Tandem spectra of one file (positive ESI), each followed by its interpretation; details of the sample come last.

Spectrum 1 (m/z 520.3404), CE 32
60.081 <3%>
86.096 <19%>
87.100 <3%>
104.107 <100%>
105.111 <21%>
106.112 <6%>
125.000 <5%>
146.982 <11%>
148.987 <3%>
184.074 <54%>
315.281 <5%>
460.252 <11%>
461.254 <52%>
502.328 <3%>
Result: A weak lead: LPC 18:2, C26H50NO7P, [M+H]+. Estimated probability 0.59. The spectrum may be mixed. Retention time: 15.7 min.
Annotated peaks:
- 184.074 = C5H15NO4P+
- 125.000 = C2H6O4P+
- 104.107 = C5H14NO+
- 86.096 = C5H12N+

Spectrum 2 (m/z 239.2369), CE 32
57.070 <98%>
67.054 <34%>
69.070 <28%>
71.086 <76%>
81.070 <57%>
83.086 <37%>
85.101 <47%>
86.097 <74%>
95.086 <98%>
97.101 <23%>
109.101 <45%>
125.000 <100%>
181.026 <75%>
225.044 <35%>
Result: By mass alone: 109.101 C8H13+, 97.101 C7H13+, 95.086 C7H11+, 85.101 C6H13+, 83.086 C6H11+, 81.070 C6H9+, 71.086 C5H11+, 69.070 C5H9+, 67.054 C5H7+, 57.070 C4H9+. Retention time: 15.7 min.

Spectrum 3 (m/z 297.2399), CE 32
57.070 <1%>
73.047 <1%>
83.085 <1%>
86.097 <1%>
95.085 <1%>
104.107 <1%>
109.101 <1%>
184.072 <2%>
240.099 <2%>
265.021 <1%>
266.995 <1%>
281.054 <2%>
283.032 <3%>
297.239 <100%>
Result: By mass alone: 104.107 C5H14NO+, 95.085 C7H11+, 86.097 C5H12N+, 57.070 C4H9+. Commonly read as 104.107 (choline), though other structures fit. Retention time: 15.7 min.

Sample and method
Organism: Homo sapiens
Instrument: Thermo Q Exactive HF-X Orbitrap
Preparation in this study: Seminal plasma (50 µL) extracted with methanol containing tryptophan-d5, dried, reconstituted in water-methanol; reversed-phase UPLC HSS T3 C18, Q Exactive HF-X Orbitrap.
Run details: material: NIST SRM 1950 blood plasma; run type: standard; chromatography: Reversed phase; Acquity UPLC HSS T3 C18 (100 x 2.1mm, 1.8um)
Study: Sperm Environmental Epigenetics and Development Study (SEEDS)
